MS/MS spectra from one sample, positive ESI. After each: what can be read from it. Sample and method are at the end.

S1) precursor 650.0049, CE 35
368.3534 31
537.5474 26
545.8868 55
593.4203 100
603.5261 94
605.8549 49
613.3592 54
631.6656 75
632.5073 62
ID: Reads as inorganic or metal-containing ion. The spectrum may be mixed. RT = 331 s

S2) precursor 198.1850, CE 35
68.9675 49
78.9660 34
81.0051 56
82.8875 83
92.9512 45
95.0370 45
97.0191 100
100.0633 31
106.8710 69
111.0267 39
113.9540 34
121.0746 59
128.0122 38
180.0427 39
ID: Ion formula probably C12H24NO+. Some main peaks are unassigned, so the spectrum may be mixed. RT = 343 s

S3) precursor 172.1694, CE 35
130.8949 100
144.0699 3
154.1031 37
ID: Ion formula probably C10H22NO+. Some main peaks are unassigned, so the spectrum may be mixed. The spectrum may be mixed. RT = 389 s

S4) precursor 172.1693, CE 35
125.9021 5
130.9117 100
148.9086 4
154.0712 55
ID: Ion formula probably C10H22NO+. Some main peaks are unassigned, so the spectrum may be mixed. RT = 386 s

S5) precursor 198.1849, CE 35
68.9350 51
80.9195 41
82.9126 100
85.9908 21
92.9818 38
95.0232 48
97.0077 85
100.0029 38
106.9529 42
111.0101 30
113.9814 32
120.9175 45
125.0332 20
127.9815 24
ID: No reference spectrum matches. No formula scored well. RT = 398 s

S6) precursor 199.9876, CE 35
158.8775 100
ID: Reads as inorganic or metal-containing ion. RT = 362 s

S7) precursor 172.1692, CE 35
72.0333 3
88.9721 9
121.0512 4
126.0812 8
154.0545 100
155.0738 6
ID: Ion formula probably C10H22NO+. This scan alone may not settle the call. Some main peaks are unassigned, so the spectrum may be mixed. The spectrum may be mixed. RT = 415 s

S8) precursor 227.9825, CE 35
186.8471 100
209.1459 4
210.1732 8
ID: Reads as inorganic or metal-containing ion. This scan alone may not settle the call. RT = 313 s

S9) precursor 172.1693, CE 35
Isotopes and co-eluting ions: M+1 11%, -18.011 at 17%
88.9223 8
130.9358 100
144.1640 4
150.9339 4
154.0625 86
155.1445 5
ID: Ion formula probably C10H22NO+. This scan alone may not settle the call. Some main peaks are unassigned, so the spectrum may be mixed. RT = 336 s

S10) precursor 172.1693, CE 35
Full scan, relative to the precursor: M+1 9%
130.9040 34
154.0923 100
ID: Ion formula probably C10H22NO+. Some main peaks are unassigned, so the spectrum may be mixed. RT = 309 s

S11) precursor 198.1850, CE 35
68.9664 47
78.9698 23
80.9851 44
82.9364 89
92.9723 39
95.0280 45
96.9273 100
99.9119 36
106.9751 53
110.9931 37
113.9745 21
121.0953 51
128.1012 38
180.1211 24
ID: Ion formula probably C12H24NO+. Some main peaks are unassigned, so the spectrum may be mixed. The spectrum may be mixed. RT = 345 s

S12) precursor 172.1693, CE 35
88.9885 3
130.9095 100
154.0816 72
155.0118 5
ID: Ion formula probably C10H22NO+. Some main peaks are unassigned, so the spectrum may be mixed. The spectrum may be mixed. RT = 365 s

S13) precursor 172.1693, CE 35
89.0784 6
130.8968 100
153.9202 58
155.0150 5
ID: Ion formula probably C10H22NO+. Some main peaks are unassigned, so the spectrum may be mixed. The spectrum may be mixed. RT = 413 s

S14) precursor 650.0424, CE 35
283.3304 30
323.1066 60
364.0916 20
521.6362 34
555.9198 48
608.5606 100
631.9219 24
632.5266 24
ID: Reads as inorganic or metal-containing ion. RT = 319 s

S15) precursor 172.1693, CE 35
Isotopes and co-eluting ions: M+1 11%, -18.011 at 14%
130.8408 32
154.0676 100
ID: Ion formula probably C10H22NO+. Some main peaks are unassigned, so the spectrum may be mixed. RT = 312 s

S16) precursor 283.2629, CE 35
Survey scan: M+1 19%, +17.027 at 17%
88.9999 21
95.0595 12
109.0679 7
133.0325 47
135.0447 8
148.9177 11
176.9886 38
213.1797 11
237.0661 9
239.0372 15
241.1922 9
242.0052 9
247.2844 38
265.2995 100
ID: Ion formula probably C18H35O2+. Some main peaks are unassigned, so the spectrum may be mixed. RT = 350 s

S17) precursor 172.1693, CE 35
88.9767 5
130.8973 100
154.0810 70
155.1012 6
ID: Ion formula probably C10H22NO+. Some main peaks are unassigned, so the spectrum may be mixed. The spectrum may be mixed. RT = 363 s

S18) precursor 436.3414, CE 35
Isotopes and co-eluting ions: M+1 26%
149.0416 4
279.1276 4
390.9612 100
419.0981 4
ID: Ion formula probably C26H46NO4+. Some main peaks are unassigned, so the spectrum may be mixed. RT = 312 s

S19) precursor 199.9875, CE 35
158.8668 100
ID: Reads as inorganic or metal-containing ion. RT = 360 s

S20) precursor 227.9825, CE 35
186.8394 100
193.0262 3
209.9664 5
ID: Reads as inorganic or metal-containing ion. This scan alone may not settle the call. RT = 321 s

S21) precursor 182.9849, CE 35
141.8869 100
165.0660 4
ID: Reads as inorganic or metal-containing ion. The spectrum may be mixed. RT = 324 s

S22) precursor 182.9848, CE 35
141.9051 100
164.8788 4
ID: Reads as inorganic or metal-containing ion. RT = 326 s

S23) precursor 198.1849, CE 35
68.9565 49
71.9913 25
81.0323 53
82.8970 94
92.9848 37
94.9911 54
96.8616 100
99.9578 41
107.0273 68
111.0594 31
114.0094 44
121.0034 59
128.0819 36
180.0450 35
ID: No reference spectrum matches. No formula scored well. RT = 315 s

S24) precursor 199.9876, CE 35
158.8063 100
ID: Reads as inorganic or metal-containing ion. RT = 386 s

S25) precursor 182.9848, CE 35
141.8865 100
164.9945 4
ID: Reads as inorganic or metal-containing ion. The spectrum may be mixed. RT = 399 s

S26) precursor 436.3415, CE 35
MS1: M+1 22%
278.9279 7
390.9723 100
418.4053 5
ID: Ion formula probably C26H46NO4+. Some main peaks are unassigned, so the spectrum may be mixed. RT = 310 s

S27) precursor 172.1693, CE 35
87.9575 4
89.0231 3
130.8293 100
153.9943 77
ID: Ion formula probably C10H22NO+. Some main peaks are unassigned, so the spectrum may be mixed. RT = 334 s

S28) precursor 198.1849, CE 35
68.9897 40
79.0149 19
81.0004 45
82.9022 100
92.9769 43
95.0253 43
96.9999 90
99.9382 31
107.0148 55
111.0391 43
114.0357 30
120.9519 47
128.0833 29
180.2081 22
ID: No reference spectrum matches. No formula scored well. The spectrum may be mixed. RT = 371 s

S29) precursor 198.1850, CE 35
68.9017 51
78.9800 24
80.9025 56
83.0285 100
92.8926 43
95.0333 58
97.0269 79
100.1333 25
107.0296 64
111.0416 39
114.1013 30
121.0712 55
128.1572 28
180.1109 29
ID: Ion formula probably C12H24NO+. Some main peaks are unassigned, so the spectrum may be mixed. RT = 319 s

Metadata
Listed for the study as a whole: Petroselinum crispum, blank sample
Instrument: LTQ-FT (Thermo Fisher Scientific)
Sample: tissue: shoot; organism: Petroselinum crispum; treatment: greenhouse grown, 34S labeled
Data set: LC-MS analysis of parsley
